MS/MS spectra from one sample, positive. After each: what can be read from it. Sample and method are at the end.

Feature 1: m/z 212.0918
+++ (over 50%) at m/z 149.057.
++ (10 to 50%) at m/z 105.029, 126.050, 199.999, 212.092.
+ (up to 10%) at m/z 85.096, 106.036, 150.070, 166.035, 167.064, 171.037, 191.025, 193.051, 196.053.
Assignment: Likely formula C10H10O4 ([M+NH4]+, ion C10H14NO4+). Much of the strong signal is not assigned to this ion. Eluted at 31 s.

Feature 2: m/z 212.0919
+++ (over 50%) at m/z 149.058 [C9H9O2+ (loss of CH5NO2)].
++ (10 to 50%) at m/z 87.038, 105.031, 126.053, 150.062, 212.092 [precursor].
+ (up to 10%) at m/z 88.962, 95.080, 106.034, 143.995, 166.052, 167.069 [C9H11O3+ (loss of CH3NO)], 173.013, 189.030.
Assignment: Likely formula C10H10O4 ([M+NH4]+, ion C10H14NO4+). Estimated probability 0.77. Eluted at 33 s.
Possible structures for C10H10O4 [M+NH4]+ (probability): 2-formyloxyethyl benzoate, O=COCCOC(=O)c1ccccc1 (in silico) (0.19) | other (0.81)

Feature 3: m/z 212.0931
+++ (over 50%) at m/z 149.058 [C9H9O2+ (loss of CH5NO2)].
++ (10 to 50%) at m/z 105.030, 150.061, 167.070 [C9H11O3+ (loss of CH3NO)].
+ (up to 10%) at m/z 126.056, 131.964, 156.041, 168.074, 170.073, 172.972, 173.027, 177.030, 190.987, 200.000.
Assignment: Tentative composition C10H14NO4+. Estimated probability 0.60. Eluted at 34 s.
Possible structures for C10H10O4 [M+NH4]+ (probability): 2-formyloxyethyl benzoate, O=COCCOC(=O)c1ccccc1 (in silico) (0.15) | other (0.85)

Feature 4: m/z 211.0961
+++ (over 50%) at m/z 149.059 [C9H9O2+ (loss of C2H6O2)].
++ (10 to 50%) at m/z 105.030, 106.034, 181.083.
+ (up to 10%) at m/z 110.068, 124.070, 133.044, 140.994, 150.063, 151.072, 175.022, 181.060, 187.932, 196.919.
Assignment: Likely 2-(2-Hydroxyethoxy)ethyl benzoate, O=C(OCCOCCO)c1ccccc1 (C11H14O4, [M+H]+). Likely class: Benzene and substituted derivatives. A better scan would help confirm this. Estimated probability 0.76. Eluted at 46 s.
Possible structures for C11H14O4 [M+H]+ (probability): 2-(2-Hydroxyethoxy)ethyl benzoate, O=C(OCCOCCO)c1ccccc1 (0.76) | other (0.24)

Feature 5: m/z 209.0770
+++ (over 50%) at m/z 149.057 [C7H10NaO2+ (loss of C2H4O2)], 209.079 [precursor].
++ (10 to 50%) at m/z 105.030 [C5H6NaO+ (loss of C4H8O3)], 157.056, 202.956.
+ (up to 10%) at m/z 162.005, 162.118, 173.132, 181.030.
Assignment: Tentative composition C9H14NaO4+. A better scan would help confirm this. Estimated probability 0.82. Eluted at 67 s.

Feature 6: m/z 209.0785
+++ (over 50%) at m/z 149.056 [C7H10NaO2+ (loss of C2H4O2)], 209.080 [precursor].
++ (10 to 50%) at m/z 105.030 [C5H6NaO+ (loss of C4H8O3)].
+ (up to 10%) at m/z 99.040 [C3H8NaO2+ (loss of C6H6O2)], 121.059, 139.063, 151.110, 160.124, 168.916, 169.119, 174.983, 197.005, 204.049, 204.973.
Assignment: Tentative composition C9H14NaO4+. A better scan would help confirm this. Estimated probability 0.75. Eluted at 70 s.

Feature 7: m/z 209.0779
+++ (over 50%) at m/z 149.057 [C7H10NaO2+ (loss of C2H4O2)], 209.076 [precursor].
++ (10 to 50%) at m/z 105.030 [C5H6NaO+ (loss of C4H8O3)].
+ (up to 10%) at m/z 125.095 [C8H13O+ (loss of CHNaO3)], 149.037, 149.094, 151.076, 163.940, 167.972, 181.034, 181.934, 185.046, 191.067 [C9H12NaO3+ (loss of H2O)], 191.087.
Assignment: Tentative composition C9H14NaO4+. Estimated probability 0.69. Eluted at 71 s.

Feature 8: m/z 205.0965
+++ (over 50%) at m/z 188.071 [C11H10NO2+ (loss of NH3)].
++ (10 to 50%) at m/z 146.057, 159.090 [C10H11N2+ tryptophan immonium], 205.099.
+ (up to 10%) at m/z 105.033 [C7H5O+ (loss of C4H8N2O)], 118.067, 118.942, 130.066, 132.062, 144.069, 147.064, 164.060, 189.076, 194.044.
Assignment: Likely Tryptophan, NC(Cc1c[nH]c2ccccc12)C(=O)O (C11H12N2O2, [M+H]+). Likely class: Indoles and derivatives. A better scan would help confirm this. Estimated probability 0.79. Eluted at 80 s.
Possible structures for C11H12N2O2 [M+H]+ (probability): Tryptophan, NC(Cc1c[nH]c2ccccc12)C(=O)O (0.79) | other (0.21)

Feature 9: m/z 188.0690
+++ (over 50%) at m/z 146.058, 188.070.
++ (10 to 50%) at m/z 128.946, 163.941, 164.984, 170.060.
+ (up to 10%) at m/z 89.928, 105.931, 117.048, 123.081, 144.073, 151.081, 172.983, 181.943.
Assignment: The ion is C11H10NO2+. A better scan would help confirm this. Eluted at 81 s.

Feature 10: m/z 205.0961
+++ (over 50%) at m/z 188.069 [C11H10NO2+ (loss of NH3)].
++ (10 to 50%) at m/z 146.058, 189.076.
+ (up to 10%) at m/z 112.987, 118.067, 132.076, 139.032, 144.040, 144.074, 160.095, 169.983, 170.046, 180.994, 187.012.
Assignment: Likely Tryptophan, NC(Cc1c[nH]c2ccccc12)C(=O)O (C11H12N2O2, [M+H]+). Likely class: Indoles and derivatives. A better scan would help confirm this. Estimated probability 0.87. Eluted at 81 s.
Possible structures for C11H12N2O2 [M+H]+ (probability): Tryptophan, NC(Cc1c[nH]c2ccccc12)C(=O)O (0.87) | other (0.13)

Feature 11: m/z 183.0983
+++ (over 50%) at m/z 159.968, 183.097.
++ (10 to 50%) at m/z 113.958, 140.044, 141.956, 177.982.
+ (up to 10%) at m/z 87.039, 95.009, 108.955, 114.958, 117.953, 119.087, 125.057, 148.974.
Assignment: Likely inorganic or metal-containing ion. Estimated probability 0.80. Eluted at 86 s.

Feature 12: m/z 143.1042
+++ (over 50%) at m/z 125.093 [C6H14NaO+ (loss of H2O)], 143.105 [precursor].
++ (10 to 50%) at m/z 83.079, 85.059.
+ (up to 10%) at m/z 97.096, 106.936, 107.081, 108.085, 110.037, 116.963, 119.940, 126.094, 131.002, 131.965.
Assignment: Tentative composition C6H16NaO2+. Another ion of the same compound would help confirm this. Estimated probability 0.78. Eluted at 88 s.

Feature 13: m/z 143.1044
+++ (over 50%) at m/z 125.093 [C6H14NaO+ (loss of H2O)], 143.104 [precursor].
++ (10 to 50%) at m/z 85.059, 107.083.
+ (up to 10%) at m/z 83.081, 84.956, 97.097, 99.938, 105.063, 107.058, 113.965, 122.012, 125.004, 128.958.
Assignment: Tentative composition C6H16NaO2+. Another ion of the same compound would help confirm this. Estimated probability 0.84. Eluted at 89 s.

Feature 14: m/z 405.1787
+++ (over 50%) at m/z 245.071 [C16H9N2O+ (loss of C8H16O3)], 263.081 [C16H11N2O2+ (loss of C8H14O2)].
++ (10 to 50%) at m/z 183.096, 199.062, 217.073, 245.026, 246.080, 359.172 [C23H23N2O2+ (loss of CH2O2)].
+ (up to 10%) at m/z 125.950, 193.032, 303.092, 311.005, 365.100, 375.993.
Assignment: Tentative composition C24H25N2O4+. A better scan would help confirm this. Estimated probability 0.73. Eluted at 90 s.

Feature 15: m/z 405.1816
+++ (over 50%) at m/z 245.069 [C16H9N2O+ (loss of C8H16O3)].
++ (10 to 50%) at m/z 199.062, 217.072, 235.092, 246.073, 263.082, 341.167 [C23H21N2O+ (loss of CH2O2 + H2O)], 359.175 [C23H23N2O2+ (loss of CH2O2)].
+ (up to 10%) at m/z 112.961, 163.078, 181.052, 183.095, 227.053, 303.085.
Assignment: Tentative composition C24H25N2O4+. A better scan would help confirm this. Estimated probability 0.74. Eluted at 91 s.

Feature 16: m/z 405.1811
+++ (over 50%) at m/z 245.069 [C16H9N2O+ (loss of C8H16O3)], 263.080 [C16H11N2O2+ (loss of C8H14O2)].
++ (10 to 50%) at m/z 199.065, 217.074 [C15H9N2+ (loss of C9H16O4)], 227.059, 235.083, 263.043, 341.160, 359.180.
+ (up to 10%) at m/z 180.088, 218.081 [C12H12NO3+ (loss of C12H13NO)], 264.084, 266.882, 405.186.
Assignment: Tentative composition C24H25N2O4+. A better scan would help confirm this. Estimated probability 0.74. Eluted at 93 s.

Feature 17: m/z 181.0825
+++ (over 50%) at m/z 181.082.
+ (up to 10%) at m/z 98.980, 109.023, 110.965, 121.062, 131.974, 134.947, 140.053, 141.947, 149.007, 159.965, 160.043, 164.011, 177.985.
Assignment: Likely inorganic or metal-containing ion. A better scan would help confirm this. Estimated probability 0.74. Eluted at 105 s.

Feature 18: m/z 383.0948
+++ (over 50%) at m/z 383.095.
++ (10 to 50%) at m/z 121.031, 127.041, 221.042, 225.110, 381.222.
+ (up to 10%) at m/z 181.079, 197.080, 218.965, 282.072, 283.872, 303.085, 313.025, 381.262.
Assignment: Tentative composition C15H20NaO10+. A better scan would help confirm this. Eluted at 106 s.

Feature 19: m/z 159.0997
+++ (over 50%) at m/z 141.089 [C8H13O2+ (loss of H2O)].
++ (10 to 50%) at m/z 81.063, 97.061.
+ (up to 10%) at m/z 88.035, 97.095, 141.947, 146.952.
Assignment: Likely formula C8H14O3 ([M+H]+, ion C8H15O3+). A better scan would help confirm this. Estimated probability 0.84. Eluted at 107 s.

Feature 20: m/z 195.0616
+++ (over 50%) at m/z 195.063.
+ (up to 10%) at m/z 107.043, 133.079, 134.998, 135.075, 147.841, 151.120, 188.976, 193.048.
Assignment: Tentative composition C8H12NaO4+. A better scan would help confirm this. Eluted at 112 s.

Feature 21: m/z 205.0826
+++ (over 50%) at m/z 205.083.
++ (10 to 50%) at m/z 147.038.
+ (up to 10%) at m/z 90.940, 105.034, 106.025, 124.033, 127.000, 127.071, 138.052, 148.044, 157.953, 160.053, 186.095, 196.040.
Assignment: Tentative composition C10H14NaO3+. A better scan would help confirm this. Eluted at 122 s.

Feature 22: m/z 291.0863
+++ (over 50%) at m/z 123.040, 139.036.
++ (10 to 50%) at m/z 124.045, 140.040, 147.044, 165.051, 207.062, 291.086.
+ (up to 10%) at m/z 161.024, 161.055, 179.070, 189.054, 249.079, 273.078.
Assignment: The ion is C15H15O6+. A better scan would help confirm this. Much of the strong signal is not assigned to this ion. Eluted at 124 s.

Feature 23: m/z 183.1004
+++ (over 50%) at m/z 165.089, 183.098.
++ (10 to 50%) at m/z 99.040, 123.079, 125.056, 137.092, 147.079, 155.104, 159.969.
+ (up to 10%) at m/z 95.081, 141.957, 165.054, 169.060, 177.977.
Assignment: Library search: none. Formula: undetermined. Losses from the precursor: H2O to 165.089, CO to 155.104, 2 H2O to 147.079, C2H4O2 to 123.079. Eluted at 125 s.

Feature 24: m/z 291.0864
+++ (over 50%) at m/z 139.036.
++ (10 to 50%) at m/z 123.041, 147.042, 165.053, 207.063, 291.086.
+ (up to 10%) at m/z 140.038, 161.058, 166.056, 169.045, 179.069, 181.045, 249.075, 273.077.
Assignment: The ion is C15H15O6+. A better scan would help confirm this. Much of the strong signal is not assigned to this ion. Eluted at 125 s.

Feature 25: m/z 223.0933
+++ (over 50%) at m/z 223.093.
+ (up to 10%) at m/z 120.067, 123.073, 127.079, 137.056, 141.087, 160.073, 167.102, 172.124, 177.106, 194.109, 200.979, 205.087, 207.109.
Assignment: Tentative composition C10H16NaO4+. A better scan would help confirm this. Eluted at 125 s.

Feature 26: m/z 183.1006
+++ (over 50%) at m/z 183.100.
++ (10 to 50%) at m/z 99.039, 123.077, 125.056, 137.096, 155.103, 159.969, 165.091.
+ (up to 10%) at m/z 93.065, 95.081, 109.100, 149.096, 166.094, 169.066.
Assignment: Tentative composition C10H15O3+. Eluted at 126 s.

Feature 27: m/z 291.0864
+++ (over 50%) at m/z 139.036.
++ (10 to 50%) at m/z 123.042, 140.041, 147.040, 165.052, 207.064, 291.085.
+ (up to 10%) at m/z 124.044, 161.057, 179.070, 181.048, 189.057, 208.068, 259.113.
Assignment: The ion is C15H15O6+. A better scan would help confirm this. Much of the strong signal is not assigned to this ion. Eluted at 126 s.

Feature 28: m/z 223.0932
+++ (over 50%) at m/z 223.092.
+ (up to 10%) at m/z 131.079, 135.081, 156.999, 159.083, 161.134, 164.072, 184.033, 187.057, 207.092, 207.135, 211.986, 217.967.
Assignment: Tentative composition C10H16NaO4+. A better scan would help confirm this. Eluted at 126 s.

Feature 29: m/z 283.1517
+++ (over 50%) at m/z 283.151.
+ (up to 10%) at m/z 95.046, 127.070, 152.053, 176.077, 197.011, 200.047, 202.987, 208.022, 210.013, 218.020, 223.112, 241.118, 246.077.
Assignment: Tentative composition C15H23O5+. A better scan would help confirm this. Eluted at 127 s.

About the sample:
Sample origin: Homo sapiens
Instrument: maXis
This injection: material: skin; clinical group: healthy
Study: DrugMetabolism
Accession: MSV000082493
